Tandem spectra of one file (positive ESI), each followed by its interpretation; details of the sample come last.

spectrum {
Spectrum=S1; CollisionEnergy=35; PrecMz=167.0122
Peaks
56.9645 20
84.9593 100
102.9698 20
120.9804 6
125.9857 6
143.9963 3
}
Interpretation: Reads as inorganic or metal-containing ion. It comes off at 643 s.

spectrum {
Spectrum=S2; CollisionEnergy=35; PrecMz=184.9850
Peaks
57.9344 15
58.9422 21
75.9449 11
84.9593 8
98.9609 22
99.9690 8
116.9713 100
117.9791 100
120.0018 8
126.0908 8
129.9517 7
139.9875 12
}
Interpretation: Reads as inorganic or metal-containing ion. It comes off at 644 s.

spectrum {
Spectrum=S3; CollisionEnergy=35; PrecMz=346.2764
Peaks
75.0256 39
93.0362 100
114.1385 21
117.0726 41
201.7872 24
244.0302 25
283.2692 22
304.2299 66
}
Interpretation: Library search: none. Tentative formulas, best first: C19H40NO2S+ (62% of fragment height). Precursor loses C3H6 to 304.2299. It comes off at 641 s.

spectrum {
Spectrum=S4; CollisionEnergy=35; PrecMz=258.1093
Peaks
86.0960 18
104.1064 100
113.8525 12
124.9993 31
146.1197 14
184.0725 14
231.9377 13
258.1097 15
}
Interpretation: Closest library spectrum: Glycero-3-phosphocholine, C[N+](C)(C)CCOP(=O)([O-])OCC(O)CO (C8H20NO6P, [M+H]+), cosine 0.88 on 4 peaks; too weak to name it. Tentative formulas, best first: C8H21NO6P+ (69% of fragment height). Assuming C8H21NO6P+: fragments: 184.0725 C5H15NO4P+, 124.9993 C2H6O4P+, 104.1064 C5H14NO+, 86.0960 C5H12N+. It comes off at 643 s.

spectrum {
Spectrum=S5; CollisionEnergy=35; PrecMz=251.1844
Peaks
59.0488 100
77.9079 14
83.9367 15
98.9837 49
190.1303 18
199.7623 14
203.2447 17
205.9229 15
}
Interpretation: The ion is C12H27O5+. This scan alone may not settle the call. Some main peaks are unassigned, so the spectrum may be mixed. It comes off at 641 s.

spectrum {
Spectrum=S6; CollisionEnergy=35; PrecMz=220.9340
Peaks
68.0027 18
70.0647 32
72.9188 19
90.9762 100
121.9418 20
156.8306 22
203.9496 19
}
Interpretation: Reads as inorganic or metal-containing ion. It comes off at 641 s.

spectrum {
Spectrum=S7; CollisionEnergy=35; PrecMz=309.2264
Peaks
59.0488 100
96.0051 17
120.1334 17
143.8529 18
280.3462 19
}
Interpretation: [M+H]+ of C15H32O6, probably PPG (5), CC(O)COC(C)COC(C)COC(C)COC(C)CO. It comes off at 642 s.
Possible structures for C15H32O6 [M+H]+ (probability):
79% PPG (5), CC(O)COC(C)COC(C)COC(C)COC(C)CO
21% other
Fragment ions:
59.0488 C3H7O+

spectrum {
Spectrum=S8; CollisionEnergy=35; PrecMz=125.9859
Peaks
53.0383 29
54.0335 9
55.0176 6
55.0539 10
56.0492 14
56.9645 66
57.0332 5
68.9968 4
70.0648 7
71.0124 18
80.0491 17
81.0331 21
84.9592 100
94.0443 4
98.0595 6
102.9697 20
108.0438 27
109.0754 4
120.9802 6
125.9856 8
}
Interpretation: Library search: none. No confident formula. The spectrum may be mixed. It comes off at 641 s.

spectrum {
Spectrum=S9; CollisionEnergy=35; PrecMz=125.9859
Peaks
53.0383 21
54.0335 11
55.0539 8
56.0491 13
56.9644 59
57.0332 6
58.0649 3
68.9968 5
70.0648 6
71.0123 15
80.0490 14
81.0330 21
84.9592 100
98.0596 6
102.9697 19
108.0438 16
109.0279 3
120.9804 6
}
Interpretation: Probably not a sample metabolite as such: calcium adduct ion, CaC3H4NO2+. The spectrum may be mixed. It comes off at 644 s.

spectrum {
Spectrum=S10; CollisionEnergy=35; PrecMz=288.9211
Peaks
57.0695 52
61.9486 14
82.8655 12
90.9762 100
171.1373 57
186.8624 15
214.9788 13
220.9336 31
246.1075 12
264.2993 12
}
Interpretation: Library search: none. No confident formula. It comes off at 642 s.

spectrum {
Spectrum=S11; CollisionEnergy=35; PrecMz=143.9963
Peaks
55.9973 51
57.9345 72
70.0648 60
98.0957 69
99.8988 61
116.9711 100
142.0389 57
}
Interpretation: Reads as inorganic or metal-containing ion. This scan alone may not settle the call. It comes off at 643 s.

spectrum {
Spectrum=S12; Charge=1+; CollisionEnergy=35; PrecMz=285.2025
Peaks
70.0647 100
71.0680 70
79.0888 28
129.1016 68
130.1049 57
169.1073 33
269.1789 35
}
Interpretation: Ion C12H25N6O2+, likely [M+H]+ of C12H24N6O2; structure open. Class: Carboxylic acids and derivatives. This scan alone may not settle the call. It comes off at 644 s.
Possible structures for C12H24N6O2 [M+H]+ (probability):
20% NC(N)=NCCCC(N)C(=O)NCC(=O)N1CCCC1 (in silico)
80% other
Fragment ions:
169.1073 C7H13N4O+
129.1016 C6H13N2O+
70.0647 C4H8N+

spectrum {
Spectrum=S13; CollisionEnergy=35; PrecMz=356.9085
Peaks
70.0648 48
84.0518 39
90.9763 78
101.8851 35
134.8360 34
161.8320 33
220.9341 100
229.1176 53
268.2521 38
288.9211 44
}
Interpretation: Reads as inorganic or metal-containing ion. It comes off at 640 s.

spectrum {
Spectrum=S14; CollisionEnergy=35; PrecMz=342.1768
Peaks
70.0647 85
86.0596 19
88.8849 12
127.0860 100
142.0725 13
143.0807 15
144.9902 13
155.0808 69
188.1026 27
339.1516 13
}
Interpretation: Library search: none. No confident formula. It comes off at 642 s.

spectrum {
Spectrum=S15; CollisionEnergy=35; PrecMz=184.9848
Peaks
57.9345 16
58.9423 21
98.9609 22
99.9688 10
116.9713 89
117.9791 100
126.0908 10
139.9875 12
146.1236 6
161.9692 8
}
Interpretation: Reads as inorganic or metal-containing ion. It comes off at 640 s.

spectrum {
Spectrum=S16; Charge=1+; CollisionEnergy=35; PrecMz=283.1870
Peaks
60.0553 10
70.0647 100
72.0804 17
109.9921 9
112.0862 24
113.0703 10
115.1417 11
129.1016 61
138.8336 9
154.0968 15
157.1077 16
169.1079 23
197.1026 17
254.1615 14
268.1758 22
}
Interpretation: Ion C12H23N6O2+, likely [M+H]+ of C12H22N6O2; structure open. Class: Carboxylic acids and derivatives. This scan alone may not settle the call. The spectrum may be mixed. It comes off at 642 s.
Fragment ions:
197.1026 C8H13N4O2+ (loss of C4H10N2)
169.1079 C7H13N4O+
157.1077 C6H13N4O+
154.0968 C7H12N3O+
129.1016 C6H13N2O+
113.0703 C5H9N2O+
112.0862 C5H10N3+
72.0804 C4H10N+
70.0647 C4H8N+

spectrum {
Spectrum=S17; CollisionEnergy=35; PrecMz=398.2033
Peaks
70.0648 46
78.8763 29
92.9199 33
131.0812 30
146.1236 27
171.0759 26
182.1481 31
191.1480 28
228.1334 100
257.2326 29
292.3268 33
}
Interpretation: The ion is C17H28N5O6+. This scan alone may not settle the call. It comes off at 641 s.

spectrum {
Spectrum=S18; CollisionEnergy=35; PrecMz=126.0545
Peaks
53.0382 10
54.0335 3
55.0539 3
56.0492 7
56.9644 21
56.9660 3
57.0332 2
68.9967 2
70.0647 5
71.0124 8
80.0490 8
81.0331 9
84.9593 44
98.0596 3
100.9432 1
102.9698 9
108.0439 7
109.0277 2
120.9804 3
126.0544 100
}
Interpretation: Ion C6H8NO2+, likely [M+H]+ of C6H7NO2; structure open. It comes off at 642 s.

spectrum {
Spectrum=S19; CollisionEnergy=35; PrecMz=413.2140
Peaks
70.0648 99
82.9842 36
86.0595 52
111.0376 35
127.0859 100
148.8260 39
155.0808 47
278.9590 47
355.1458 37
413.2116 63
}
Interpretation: Best ion formula, uncertain: C17H29N6O6+. This scan alone may not settle the call. It comes off at 642 s.
Possible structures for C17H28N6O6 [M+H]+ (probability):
10% CC(=O)NCC(=O)NC(C)C(=O)NC(CCC(N)=O)C(=O)N1CCCC1C(N)=O (in silico)
3% CC(=O)NC(CCC(N)=O)C(=O)N1CCCC1C(=O)NC(CCC(N)=O)C(N)=O (in silico)
87% other
Fragment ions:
413.2116 C17H29N6O6+ precursor
355.1458 C14H21N5O6+•
155.0808 C7H11N2O2+
127.0859 C6H11N2O+
86.0595 C4H8NO+
70.0648 C4H8N+

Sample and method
Source: Homo sapiens
Acquired on: Obitrap ID-X Tribrid
Decomposition stage: Fresh
Clinical group: deceased body donor
Time: 2-10 days (fresh, pre-placement)
Material: tibial bone
Method: HILIC, positive ESI, metabolomics
Title: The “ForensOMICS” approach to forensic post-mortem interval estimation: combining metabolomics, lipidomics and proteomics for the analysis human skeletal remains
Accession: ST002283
